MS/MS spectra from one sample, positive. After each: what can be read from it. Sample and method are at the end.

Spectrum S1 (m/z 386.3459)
Top, >70%	386.3421 [C26H44NO+ (precursor)]
High, 30-70%	105.0707 [C8H9+]
Low, <10%	384.2907 368.3188 348.3256 [C23H42NO+ (C3H2 lost)] 326.3395 253.0999 149.0188 136.0744 [C8H10NO+] 123.0996 122.0955 [C8H12N+] 109.0988 107.0685 106.0763 103.0532 [C8H7+]
Result: Ion C26H44NO+, likely [M+H]+ of C26H43NO; structure open. It comes off at 11.0 min.

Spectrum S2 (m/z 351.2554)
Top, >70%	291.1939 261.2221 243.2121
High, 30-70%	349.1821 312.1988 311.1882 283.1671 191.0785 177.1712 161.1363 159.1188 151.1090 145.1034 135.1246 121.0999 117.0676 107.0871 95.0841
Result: Ion formula probably C21H35O4+. It comes off at 8.2 min.

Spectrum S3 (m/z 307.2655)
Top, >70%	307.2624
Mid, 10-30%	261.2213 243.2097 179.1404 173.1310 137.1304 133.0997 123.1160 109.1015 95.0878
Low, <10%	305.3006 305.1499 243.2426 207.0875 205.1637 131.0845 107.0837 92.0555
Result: Ion formula C20H35O2+; adduct and structure open. It comes off at 10.9 min.

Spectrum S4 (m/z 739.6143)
Top, >70%	381.2966
High, 30-70%	382.3015
Mid, 10-30%	383.3018 184.0733
Low, <10%	737.4749 736.4948 735.4747 519.2874 471.2964 [C23H44NaO8+] 465.3999 447.3189 405.2376 378.3026 351.2065 337.2718 255.1688 132.0905 129.0748
Result: Tentatively the lipid MG 18:0 (C21H42O4, [2M+Na]+). Another ion of the same compound would help confirm this. It comes off at 10.5 min.

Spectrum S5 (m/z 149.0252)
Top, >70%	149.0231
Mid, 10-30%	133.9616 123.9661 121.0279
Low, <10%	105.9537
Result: Reads as inorganic or metal-containing ion. A better scan would help confirm this. It comes off at 11.4 min.

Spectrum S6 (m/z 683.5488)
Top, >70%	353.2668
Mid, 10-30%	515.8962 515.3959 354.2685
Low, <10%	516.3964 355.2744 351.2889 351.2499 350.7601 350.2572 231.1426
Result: Ion formula C38H76NaO8+; adduct and structure open. A better scan would help confirm this. It comes off at 9.1 min.

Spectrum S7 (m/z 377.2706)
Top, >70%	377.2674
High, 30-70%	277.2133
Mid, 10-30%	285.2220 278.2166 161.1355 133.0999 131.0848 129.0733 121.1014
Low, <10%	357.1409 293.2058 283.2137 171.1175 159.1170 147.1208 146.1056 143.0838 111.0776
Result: Ion formula probably C23H37O4+. It comes off at 6.2 min.

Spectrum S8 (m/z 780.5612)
Top, >70%	184.0738
High, 30-70%	780.5561 [C44H79NO8P+ (precursor)]
Mid, 10-30%	185.0771
Low, <10%	778.5627 778.5212 777.5587 744.9450 546.3334 491.3003 486.3512 478.3282 [C24H49NO6P+] 417.0713 351.1034 313.3253 313.2733 [C19H37O3+] 160.0916 157.1037 124.9948
Result: Likely the lipid PC 36:5 (C44H78NO8P, [M+H]+). It comes off at 11.6 min.

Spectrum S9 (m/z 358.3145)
Top, >70%	358.3117 [C24H40NO+ (precursor)]
Mid, 10-30%	105.0706 [C8H9+]
Low, <10%	339.3283 334.2603 321.3138 276.2295 [C18H30NO+ (C6H10 lost)] 265.2516 [C18H33O+ (C6H7N lost)] 218.1527 [C14H20NO+] 149.1331 [C11H17+] 148.0786 130.0640 [C9H8N+] 122.0964 [C8H12N+] 121.0994 [C9H13+] 106.0729 103.0560 [C8H7+]
Result: Ion C24H40NO+, likely [M+H]+ of C24H39NO; structure open. A better scan would help confirm this. It comes off at 10.1 min.
Candidates for C24H41NO2 [M+H-H2O]+, with the chance of each: 9-hydroxy-N-(2-phenylethyl)hexadecanamide, CCCCCCCC(O)CCCCCCCC(=O)NCCc1ccccc1 0.12; other 0.88

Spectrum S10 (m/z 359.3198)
Top, >70%	341.3057 [C21H41O3+ (H2O lost)]
High, 30-70%	267.2694 [C18H35O+ (C3H8O3 lost)]
Mid, 10-30%	342.3094 285.2786 [C18H37O2+ (C3H6O2 lost)] 249.2579 [C18H33+]
Low, <10%	359.3155 [C21H43O4+ (precursor)] 343.3083 303.2964 286.2848 268.2699 165.1638 140.0563 137.1308 [C10H17+] 127.1501 [C9H19+] 123.1151 [C9H15+] 111.1166 109.1006 [C8H13+] 97.1019 [C7H13+]
Result: Likely the lipid MG 18:0 (C21H42O4, [M+H]+). It comes off at 10.5 min.

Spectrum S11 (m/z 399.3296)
Top, >70%	399.3254 [C27H43O2+ (precursor)]
High, 30-70%	381.3169 [C27H41O+ (H2O lost)] 191.1063 [C12H15O2+] 173.0957 [C12H13O+]
Mid, 10-30%	397.1835 382.3155 193.1118 175.1125 [C12H15O+] 174.0970 145.1007 [C11H13+] 95.0859 [C7H11+]
Low, <10%	397.2587 383.3175 215.1409 [C15H19O+] 176.9899 176.1152 135.1433 129.0721
Result: Ion formula probably C27H43O2+. It comes off at 10.2 min.
Candidates, with the chance of each: 5alpha,8alpha-epidioxycholest-6-en-3beta-ol, CC(C)CCCC(C)C1CCC2C1(C)CCC1C23C=CC2(CC(O)CCC12C)OO3 as [M+H-H2O]+ 0.16; CC1=C(C=CC2=CCCC3(C)C2CCC3C(C)CCCC(C)C)CC(O)CC1=O as [M+H]+ 0.08; CC(C)CCCC(C)C1CCC2C3=C(CCC21C)C1(C)CCC(=O)C2OC21CC3 as [M+H]+ 0.04; other 0.72

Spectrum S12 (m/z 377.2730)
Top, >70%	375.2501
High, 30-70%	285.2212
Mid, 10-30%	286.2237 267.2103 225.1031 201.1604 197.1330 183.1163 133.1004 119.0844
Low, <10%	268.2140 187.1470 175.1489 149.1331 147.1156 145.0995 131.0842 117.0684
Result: Ion formula C23H37O4+; adduct and structure open. It comes off at 7.9 min.

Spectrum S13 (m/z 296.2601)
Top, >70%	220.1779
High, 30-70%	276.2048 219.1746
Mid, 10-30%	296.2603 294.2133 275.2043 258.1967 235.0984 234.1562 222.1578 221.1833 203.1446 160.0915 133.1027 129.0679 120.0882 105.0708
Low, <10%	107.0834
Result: Ion formula probably C18H34NO2+. Some main peaks are unassigned, so the spectrum may be mixed. It comes off at 6.2 min.

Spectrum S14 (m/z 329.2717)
Top, >70%	237.2210 [C16H29O+ (C3H8O3 lost)]
High, 30-70%	311.2589 [C19H35O3+ (H2O lost)]
Mid, 10-30%	329.2718 [C19H37O4+ (precursor)] 327.2259 312.2613 255.2381 249.2205 [C17H29O+ (C2H8O3 lost)] 238.2252 220.2142 219.2104 [C16H27+] 167.1468 143.1019 121.1027 [C9H13+] 109.1028 [C8H13+] 107.0854 [C8H11+]
Low, <10%	137.1339 [C10H17+] 133.0957 123.1194
Result: Likely the lipid MG 16:1 (C19H36O4, [M+H]+). It comes off at 8.2 min.

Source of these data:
Organism or sample type: Cyanobacteria
Instrument: maXis
Preparation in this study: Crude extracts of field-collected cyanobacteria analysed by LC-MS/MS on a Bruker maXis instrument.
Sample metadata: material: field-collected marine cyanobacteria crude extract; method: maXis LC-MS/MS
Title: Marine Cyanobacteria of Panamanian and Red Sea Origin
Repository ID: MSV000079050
